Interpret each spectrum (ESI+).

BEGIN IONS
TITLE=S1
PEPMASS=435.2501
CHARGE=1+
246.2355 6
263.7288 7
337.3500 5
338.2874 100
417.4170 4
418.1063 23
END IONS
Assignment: Best ion formula, uncertain: C21H40O7P+. A better scan would help confirm this. Much of the strong signal is not assigned to this ion. RT = 34.2 min Energy setting: 35.

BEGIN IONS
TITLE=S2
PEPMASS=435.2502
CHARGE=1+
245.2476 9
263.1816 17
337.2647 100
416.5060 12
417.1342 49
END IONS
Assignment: Best ion formula, uncertain: C21H40O7P+. A better scan would help confirm this. Much of the strong signal is not assigned to this ion. RT = 34.2 min Energy setting: 35.

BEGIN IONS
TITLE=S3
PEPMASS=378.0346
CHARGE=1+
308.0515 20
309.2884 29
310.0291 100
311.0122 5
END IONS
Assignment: Likely inorganic or metal-containing ion. A better scan would help confirm this. (p = 0.78). RT = 34.1 min Energy setting: 35.

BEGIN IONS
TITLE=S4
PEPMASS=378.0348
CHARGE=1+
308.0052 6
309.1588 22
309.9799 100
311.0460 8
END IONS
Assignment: Likely inorganic or metal-containing ion. (p = 0.80). RT = 34.2 min Energy setting: 35.

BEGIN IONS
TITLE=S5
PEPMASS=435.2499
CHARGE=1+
245.2834 11
263.2489 20
337.2754 100 C21H37O3+ (H3PO4 lost)
416.2942 7
417.0129 63
END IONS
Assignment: Probably LPA 18:2, C21H39O7P, as [M+H]+. (p = 0.73). RT = 34.1 min Energy setting: 35.

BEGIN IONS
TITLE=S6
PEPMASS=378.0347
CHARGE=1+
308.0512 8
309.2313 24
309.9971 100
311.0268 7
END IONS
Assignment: Likely inorganic or metal-containing ion. A better scan would help confirm this. (p = 0.78). RT = 34.2 min Energy setting: 35.

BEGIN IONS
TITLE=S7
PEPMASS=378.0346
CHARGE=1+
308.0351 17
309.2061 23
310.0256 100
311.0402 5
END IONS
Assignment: Likely inorganic or metal-containing ion. A better scan would help confirm this. (p = 0.78). RT = 34.2 min Energy setting: 35.

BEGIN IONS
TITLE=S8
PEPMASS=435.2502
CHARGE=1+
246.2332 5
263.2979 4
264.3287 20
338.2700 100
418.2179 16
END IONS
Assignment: Best ion formula, uncertain: C21H40O7P+. A better scan would help confirm this. Much of the strong signal is not assigned to this ion. RT = 34.2 min Energy setting: 35.

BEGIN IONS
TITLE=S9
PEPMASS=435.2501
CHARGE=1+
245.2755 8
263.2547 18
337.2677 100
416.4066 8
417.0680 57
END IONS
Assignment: Best ion formula, uncertain: C21H40O7P+. A better scan would help confirm this. Much of the strong signal is not assigned to this ion. RT = 34.2 min Energy setting: 35.

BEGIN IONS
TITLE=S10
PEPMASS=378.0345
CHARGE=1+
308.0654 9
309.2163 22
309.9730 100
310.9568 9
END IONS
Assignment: Likely inorganic or metal-containing ion. (p = 0.65). RT = 34.1 min Energy setting: 35.

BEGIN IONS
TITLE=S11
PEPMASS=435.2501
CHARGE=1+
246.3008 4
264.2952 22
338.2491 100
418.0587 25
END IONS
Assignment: Best ion formula, uncertain: C21H40O7P+. A better scan would help confirm this. Much of the strong signal is not assigned to this ion. RT = 34.1 min Energy setting: 35.

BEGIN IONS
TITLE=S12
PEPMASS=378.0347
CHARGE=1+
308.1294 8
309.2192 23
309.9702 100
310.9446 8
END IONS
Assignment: Likely inorganic or metal-containing ion. A better scan would help confirm this. (p = 0.78). RT = 34.3 min Energy setting: 35.

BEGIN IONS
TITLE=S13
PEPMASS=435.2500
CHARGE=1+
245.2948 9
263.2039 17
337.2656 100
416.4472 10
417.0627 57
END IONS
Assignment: Best ion formula, uncertain: C21H40O7P+. A better scan would help confirm this. Much of the strong signal is not assigned to this ion. RT = 34.2 min Energy setting: 35.

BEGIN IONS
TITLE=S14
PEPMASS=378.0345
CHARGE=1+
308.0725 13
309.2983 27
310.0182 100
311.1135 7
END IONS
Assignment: Likely inorganic or metal-containing ion. A better scan would help confirm this. (p = 0.78). RT = 34.1 min Energy setting: 35.

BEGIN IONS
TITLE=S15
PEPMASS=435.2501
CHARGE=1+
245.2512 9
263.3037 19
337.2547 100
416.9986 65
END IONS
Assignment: Best ion formula, uncertain: C21H40O7P+. A better scan would help confirm this. Much of the strong signal is not assigned to this ion. RT = 34.2 min Energy setting: 35.

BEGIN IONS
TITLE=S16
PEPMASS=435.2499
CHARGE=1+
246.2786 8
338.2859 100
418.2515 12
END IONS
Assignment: Best ion formula, uncertain: C21H40O7P+. A better scan would help confirm this. Much of the strong signal is not assigned to this ion. RT = 34.1 min Energy setting: 35.

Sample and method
Listed for the study as a whole: Jatropha curcas, blank sample
Mass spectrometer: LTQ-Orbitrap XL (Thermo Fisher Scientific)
Run details: isolate: KDRI2022_SE15_JC0002; organism: Jatropha curcas; tissue: fruit
Title: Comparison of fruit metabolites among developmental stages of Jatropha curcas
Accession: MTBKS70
